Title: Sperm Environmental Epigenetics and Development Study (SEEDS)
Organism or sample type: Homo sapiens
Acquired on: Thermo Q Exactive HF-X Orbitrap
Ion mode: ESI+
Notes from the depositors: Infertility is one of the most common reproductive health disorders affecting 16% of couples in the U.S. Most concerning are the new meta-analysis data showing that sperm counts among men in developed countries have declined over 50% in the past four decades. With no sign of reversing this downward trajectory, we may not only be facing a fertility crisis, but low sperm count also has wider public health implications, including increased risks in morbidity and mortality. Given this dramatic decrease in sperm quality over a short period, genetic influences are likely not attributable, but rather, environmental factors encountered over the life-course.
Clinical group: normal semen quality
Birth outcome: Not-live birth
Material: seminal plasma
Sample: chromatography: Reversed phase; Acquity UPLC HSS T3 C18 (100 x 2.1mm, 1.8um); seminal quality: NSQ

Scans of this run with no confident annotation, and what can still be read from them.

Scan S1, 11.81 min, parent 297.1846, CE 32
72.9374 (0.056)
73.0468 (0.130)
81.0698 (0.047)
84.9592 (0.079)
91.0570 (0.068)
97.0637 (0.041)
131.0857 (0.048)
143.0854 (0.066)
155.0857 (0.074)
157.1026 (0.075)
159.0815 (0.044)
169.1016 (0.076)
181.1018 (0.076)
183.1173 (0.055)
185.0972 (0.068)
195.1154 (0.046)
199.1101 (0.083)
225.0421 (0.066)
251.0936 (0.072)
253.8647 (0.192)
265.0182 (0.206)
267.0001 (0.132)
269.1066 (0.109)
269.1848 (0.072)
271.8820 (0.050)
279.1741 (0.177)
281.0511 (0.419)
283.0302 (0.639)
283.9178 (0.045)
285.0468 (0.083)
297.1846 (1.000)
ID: Ion formula C20H25O2+; adduct and structure open. This scan alone may not settle the call. The spectrum may be mixed.

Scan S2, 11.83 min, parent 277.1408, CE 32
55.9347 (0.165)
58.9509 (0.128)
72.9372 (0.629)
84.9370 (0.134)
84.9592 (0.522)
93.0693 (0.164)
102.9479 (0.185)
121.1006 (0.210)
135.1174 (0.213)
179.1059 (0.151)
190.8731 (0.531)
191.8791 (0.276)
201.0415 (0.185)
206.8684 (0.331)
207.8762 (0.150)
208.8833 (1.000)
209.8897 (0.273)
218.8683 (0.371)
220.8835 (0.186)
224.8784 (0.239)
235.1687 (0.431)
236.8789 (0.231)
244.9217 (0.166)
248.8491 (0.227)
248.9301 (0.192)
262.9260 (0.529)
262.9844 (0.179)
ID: Likely inorganic or metal-containing ion. The spectrum may be mixed.

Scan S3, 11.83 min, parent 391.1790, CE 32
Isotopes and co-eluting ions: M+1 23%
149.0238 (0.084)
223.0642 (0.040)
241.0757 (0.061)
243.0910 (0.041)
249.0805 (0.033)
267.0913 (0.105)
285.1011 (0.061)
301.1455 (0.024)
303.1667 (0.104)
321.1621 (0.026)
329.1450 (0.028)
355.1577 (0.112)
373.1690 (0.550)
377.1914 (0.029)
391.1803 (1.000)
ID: Precursor loses H2O to 373.1690, 2 H2O to 355.1577.

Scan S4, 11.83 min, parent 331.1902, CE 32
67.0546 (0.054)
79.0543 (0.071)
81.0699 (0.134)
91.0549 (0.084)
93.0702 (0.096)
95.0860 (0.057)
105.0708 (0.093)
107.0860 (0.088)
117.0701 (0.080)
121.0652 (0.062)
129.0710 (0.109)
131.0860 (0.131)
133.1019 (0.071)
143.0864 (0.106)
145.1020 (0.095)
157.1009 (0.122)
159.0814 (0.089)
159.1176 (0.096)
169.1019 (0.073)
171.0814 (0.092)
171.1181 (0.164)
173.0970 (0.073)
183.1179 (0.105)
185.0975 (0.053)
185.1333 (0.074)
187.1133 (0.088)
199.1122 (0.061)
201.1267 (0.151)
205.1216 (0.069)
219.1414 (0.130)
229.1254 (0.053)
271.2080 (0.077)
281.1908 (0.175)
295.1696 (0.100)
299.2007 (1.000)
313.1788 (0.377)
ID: Ion formula C20H27O4+; adduct and structure open. The spectrum may be mixed.

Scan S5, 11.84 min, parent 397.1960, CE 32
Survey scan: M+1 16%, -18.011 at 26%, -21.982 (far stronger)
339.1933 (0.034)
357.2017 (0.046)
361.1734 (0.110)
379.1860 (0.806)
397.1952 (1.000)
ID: Precursor loses H2O to 379.1860.

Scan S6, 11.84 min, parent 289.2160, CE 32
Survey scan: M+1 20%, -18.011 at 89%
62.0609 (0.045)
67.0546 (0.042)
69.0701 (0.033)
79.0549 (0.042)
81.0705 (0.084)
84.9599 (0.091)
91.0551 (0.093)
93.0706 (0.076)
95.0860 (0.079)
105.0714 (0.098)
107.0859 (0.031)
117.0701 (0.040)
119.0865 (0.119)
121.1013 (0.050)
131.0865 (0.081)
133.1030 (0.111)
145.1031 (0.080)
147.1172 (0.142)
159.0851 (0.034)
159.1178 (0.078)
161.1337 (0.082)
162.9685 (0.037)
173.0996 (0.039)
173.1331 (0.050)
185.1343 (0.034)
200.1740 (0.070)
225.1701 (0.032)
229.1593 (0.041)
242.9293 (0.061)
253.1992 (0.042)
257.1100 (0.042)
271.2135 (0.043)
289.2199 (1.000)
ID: Fragments with one fitting formula: 173.1331 C13H17+, 147.1172 C11H15+, 121.1013 C9H13+, 117.0701 C9H9+, 107.0859 C8H11+, 95.0860 C7H11+, 79.0549 C6H7+, 69.0701 C5H9+, 67.0546 C5H7+.

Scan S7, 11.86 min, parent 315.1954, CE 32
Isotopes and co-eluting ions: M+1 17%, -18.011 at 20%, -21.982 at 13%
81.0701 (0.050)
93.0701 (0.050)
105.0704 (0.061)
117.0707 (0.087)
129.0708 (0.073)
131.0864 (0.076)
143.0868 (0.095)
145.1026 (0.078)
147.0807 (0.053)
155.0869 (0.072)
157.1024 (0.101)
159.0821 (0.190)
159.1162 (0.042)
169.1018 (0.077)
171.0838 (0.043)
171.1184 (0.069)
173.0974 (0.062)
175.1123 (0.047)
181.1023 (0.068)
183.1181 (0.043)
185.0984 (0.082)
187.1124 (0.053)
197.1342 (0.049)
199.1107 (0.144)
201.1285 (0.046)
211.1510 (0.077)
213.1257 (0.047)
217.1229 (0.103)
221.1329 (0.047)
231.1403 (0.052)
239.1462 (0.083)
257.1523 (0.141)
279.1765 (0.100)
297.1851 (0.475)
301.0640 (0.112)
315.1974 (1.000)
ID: Ion formula C20H27O3+; adduct and structure open. This scan alone may not settle the call.

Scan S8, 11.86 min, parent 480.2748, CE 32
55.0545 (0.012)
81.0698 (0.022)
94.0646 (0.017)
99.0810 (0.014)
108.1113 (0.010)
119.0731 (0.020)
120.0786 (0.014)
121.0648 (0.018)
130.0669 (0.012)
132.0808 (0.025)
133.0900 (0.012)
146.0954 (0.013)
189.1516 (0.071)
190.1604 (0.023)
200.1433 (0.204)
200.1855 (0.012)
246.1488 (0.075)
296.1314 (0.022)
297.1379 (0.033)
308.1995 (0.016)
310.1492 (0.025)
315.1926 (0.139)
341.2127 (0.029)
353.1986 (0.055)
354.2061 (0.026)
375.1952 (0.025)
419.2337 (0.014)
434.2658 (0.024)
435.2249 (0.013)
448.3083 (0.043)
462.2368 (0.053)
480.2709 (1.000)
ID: Fragments with one fitting formula: 132.0808 C9H10N+, 121.0648 C8H9O+, 99.0810 C6H11O+, 94.0646 C6H8N+, 81.0698 C6H9+, 55.0545 C4H7+. The spectrum may be mixed.
